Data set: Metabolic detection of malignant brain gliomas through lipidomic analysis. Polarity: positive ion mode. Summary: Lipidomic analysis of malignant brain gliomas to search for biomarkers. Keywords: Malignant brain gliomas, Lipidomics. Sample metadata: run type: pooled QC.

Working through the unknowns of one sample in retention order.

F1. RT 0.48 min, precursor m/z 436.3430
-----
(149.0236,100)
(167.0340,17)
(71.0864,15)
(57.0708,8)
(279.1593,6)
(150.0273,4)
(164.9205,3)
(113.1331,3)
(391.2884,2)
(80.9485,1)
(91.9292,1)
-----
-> Main product ions: 279.1593 C16H23O4+, 167.0340 C8H7O4+, 149.0236 C8H5O3+, 71.0864 C5H11+, 57.0708 C4H9+. Likely formula C26H42O4 ([M+NH4]+, ion C26H46NO4+). (p = 0.93).
Ranked candidates for C26H42O4 [M+NH4]+: Dinonyl phthalate, CCCCCCCCCOC(=O)c1ccccc1C(=O)OCCCCCCCCC (0.11); Octyl decyl phthalate, CCCCCCCCCCOC(=O)c1ccccc1C(=O)OCCCCCCCC (0.05); 1-O-heptyl 2-O-undecyl benzene-1,2-dicarboxylate, CCCCCCCCCCCOC(=O)c1ccccc1C(=O)OCCCCCCC (0.04); bis(2-ethylheptyl) benzene-1,2-dicarboxylate, CCCCCC(CC)COC(=O)c1ccccc1C(=O)OCC(CC)CCCCC (0.03); none of these (0.77)

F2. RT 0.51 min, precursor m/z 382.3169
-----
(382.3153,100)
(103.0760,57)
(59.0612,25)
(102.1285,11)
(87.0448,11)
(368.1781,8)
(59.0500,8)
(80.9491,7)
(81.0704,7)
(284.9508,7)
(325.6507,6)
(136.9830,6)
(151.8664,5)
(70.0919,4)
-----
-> Fragments with one fitting formula: 103.0760 C5H11O2+, 102.1285 C6H16N+, 59.0612 C2H7N2+. Candidate ion formulas, none certain: C20H40N5O2+ (58% of fragment height).

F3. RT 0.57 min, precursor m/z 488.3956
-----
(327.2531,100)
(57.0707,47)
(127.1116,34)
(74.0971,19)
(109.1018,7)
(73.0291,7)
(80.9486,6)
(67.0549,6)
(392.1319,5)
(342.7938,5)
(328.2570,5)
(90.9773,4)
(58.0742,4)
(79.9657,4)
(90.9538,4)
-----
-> Ion formula probably C27H54NO6+.

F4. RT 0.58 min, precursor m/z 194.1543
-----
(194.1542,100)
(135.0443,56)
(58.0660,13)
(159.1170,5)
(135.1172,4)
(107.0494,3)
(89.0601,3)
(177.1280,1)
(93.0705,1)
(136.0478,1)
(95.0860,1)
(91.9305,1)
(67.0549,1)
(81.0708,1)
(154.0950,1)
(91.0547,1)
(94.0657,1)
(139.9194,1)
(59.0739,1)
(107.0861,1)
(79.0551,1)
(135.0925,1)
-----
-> Likely formula C12H19NO ([M+H]+, ion C12H20NO+).

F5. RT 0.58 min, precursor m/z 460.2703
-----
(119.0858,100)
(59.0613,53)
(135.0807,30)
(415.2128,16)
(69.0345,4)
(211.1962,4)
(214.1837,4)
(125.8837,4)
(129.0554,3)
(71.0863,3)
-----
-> Precursor loses C2H7N to 415.2128. Fragments with one fitting formula: 119.0858 C9H11+, 59.0613 C2H7N2+. Candidate ion formulas, none certain: C27H34N5O2+ (80% of fragment height).

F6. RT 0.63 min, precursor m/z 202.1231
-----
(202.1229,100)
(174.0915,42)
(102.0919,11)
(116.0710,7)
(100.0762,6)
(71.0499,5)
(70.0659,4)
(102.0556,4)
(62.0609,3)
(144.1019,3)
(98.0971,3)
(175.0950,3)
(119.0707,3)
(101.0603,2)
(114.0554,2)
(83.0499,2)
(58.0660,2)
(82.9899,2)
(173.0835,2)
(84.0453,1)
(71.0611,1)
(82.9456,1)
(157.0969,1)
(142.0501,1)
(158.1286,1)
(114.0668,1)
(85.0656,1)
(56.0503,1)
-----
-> Precursor loses C2H4 to 174.0915. Likely formula C13H15NO ([M+H]+, ion C13H16NO+). (p = 0.81).
Ranked candidates for C13H15NO [M+H]+: 6-ethoxy-2,4-dimethylquinoline, CCOc1ccc2nc(C)cc(C)c2c1 (0.30); none of these (0.70)

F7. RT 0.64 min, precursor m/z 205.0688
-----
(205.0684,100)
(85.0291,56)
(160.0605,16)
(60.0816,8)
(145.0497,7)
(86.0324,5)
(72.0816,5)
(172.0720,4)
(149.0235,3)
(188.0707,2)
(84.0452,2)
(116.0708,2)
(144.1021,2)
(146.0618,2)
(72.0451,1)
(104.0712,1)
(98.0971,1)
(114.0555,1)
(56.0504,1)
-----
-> [M+Na]+ of C6H14O6; probably Mannitol, OCC(O)C(O)C(O)C(O)CO or a near isomer. Class: Organooxygen compounds. This scan alone may not settle the call. (p = 0.87).
Ranked candidates for C6H14O6 [M+Na]+: Mannitol, OCC(O)C(O)C(O)C(O)CO (0.87); none of these (0.13)

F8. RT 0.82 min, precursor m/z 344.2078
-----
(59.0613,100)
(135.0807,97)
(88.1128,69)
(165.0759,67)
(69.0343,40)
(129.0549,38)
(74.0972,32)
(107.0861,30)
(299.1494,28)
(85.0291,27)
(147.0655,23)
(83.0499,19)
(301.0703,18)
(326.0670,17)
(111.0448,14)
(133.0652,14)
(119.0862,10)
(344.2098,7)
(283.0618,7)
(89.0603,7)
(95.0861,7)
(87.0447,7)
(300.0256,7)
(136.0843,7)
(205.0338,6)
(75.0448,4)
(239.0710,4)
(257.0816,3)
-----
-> Ion formula probably C17H30NO6+. The call may need more than this one scan. (p = 0.62)

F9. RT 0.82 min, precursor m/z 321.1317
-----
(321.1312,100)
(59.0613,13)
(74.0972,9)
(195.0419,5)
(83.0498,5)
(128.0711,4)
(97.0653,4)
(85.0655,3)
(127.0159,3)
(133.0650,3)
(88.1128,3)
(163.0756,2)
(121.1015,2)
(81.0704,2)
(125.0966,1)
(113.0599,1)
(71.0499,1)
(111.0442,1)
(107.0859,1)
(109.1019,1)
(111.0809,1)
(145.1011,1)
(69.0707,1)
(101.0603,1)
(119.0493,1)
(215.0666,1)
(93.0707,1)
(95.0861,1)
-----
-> Ion formula probably C15H22NaO6+. The call may need more than this one scan.

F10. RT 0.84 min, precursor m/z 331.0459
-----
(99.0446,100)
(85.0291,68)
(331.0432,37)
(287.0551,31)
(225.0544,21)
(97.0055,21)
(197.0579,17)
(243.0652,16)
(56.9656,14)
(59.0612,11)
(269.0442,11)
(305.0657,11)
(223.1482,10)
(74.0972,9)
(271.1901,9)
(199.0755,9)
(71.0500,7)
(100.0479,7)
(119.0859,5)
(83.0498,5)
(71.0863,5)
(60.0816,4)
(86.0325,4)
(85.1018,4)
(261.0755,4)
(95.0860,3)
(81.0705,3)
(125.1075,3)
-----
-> Fragments with one fitting formula: 85.0291 C4H5O2+, 74.0972 C4H12N+, 59.0612 C2H7N2+.

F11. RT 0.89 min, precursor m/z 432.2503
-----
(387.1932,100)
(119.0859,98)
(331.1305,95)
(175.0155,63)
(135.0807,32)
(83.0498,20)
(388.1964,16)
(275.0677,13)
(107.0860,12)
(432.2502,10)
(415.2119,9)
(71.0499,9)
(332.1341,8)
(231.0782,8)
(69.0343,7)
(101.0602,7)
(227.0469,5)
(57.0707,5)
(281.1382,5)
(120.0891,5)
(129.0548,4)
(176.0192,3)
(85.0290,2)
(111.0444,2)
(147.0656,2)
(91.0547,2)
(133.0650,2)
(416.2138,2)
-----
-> Precursor loses C2H7N to 387.1932. Ion formula probably C21H36NO8+. What was isolated is the M+2 isotope of that ion.

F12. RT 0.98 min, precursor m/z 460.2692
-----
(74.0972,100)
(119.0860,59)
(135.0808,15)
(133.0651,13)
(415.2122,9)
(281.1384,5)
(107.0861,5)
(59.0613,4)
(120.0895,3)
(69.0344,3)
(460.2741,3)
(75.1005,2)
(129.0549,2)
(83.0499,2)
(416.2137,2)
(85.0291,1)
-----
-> Candidate ion formulas, none certain: C26H38NO6+ (86% of fragment height). If C26H38NO6+: fragment formulas: 119.0860 C9H11+, 74.0972 C4H12N+. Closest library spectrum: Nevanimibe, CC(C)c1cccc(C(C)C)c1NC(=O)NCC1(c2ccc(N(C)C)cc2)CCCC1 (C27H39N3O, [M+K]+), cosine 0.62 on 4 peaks; too weak to name it.

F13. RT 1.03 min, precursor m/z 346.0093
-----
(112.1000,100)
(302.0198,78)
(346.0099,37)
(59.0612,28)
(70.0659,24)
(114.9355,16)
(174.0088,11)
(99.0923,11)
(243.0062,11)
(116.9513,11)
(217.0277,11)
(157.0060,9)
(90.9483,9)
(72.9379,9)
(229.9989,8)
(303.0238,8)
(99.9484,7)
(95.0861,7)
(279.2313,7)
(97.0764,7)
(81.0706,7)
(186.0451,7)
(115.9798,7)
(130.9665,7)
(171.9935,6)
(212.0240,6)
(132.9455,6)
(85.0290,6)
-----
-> Likely iron adduct ion: FeC10H14N2O8+. (p = 0.56)

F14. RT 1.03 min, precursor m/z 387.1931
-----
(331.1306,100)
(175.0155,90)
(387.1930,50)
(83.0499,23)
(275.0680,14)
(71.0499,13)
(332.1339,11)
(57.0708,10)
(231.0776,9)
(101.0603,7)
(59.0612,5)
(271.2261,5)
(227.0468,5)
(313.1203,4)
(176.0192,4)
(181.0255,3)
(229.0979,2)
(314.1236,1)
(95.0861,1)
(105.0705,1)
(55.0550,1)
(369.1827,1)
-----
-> Precursor loses C4H8 to 331.1306. Ion formula probably C21H27N2O5+. (p = 0.75)

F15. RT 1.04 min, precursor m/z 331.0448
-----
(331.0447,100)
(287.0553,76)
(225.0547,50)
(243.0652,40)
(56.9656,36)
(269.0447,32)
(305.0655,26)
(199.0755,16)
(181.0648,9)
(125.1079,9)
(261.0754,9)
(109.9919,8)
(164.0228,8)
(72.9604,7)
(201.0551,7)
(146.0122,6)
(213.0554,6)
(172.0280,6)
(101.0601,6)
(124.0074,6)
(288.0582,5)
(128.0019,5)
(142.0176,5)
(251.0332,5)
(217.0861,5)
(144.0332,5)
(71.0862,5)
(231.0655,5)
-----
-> Precursor loses CO2 to 287.0553. Fragments with one fitting formula: 125.1079 C7H13N2+, 71.0862 C5H11+.

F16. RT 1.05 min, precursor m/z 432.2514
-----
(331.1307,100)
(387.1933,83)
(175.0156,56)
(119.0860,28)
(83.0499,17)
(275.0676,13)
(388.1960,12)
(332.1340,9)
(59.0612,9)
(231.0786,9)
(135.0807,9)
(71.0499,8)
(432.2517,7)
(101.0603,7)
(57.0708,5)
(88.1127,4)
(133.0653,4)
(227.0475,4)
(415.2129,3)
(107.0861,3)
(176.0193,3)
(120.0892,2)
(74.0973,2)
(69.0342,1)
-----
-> Fragments with one fitting formula: 119.0860 C9H11+, 83.0499 C5H7O+, 59.0612 C2H7N2+. Candidate ion formulas, none certain: C21H39NO6P+ (87% of fragment height).

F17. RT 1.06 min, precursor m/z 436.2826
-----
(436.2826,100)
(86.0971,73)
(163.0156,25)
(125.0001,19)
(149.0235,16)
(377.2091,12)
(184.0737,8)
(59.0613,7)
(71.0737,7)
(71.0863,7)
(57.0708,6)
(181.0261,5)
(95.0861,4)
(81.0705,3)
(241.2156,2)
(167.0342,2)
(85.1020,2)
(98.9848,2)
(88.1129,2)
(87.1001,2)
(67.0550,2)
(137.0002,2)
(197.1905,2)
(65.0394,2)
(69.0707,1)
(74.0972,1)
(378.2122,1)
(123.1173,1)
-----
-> Precursor loses C3H9N to 377.2091. Ion formula probably C21H43NO6P+. This ion alone may not settle the call. (p = 0.75)

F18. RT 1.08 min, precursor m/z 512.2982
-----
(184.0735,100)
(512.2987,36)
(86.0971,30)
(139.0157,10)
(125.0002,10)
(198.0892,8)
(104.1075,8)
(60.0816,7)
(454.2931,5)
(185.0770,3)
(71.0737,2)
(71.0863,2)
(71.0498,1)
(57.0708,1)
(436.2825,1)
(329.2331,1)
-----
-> Tentatively the lipid PC 15:0;O (C23H46NO9P, [M+H]+). (p = 0.68)

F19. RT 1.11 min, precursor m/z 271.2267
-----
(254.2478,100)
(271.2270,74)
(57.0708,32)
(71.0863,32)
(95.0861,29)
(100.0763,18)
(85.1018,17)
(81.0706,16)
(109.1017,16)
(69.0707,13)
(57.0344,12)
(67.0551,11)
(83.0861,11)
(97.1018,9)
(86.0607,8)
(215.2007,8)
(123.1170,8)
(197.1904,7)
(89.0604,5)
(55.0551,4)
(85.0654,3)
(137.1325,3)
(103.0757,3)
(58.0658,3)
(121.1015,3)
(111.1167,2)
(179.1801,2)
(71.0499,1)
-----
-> Ion formula C16H31O3+; adduct and structure open. (p = 0.99)
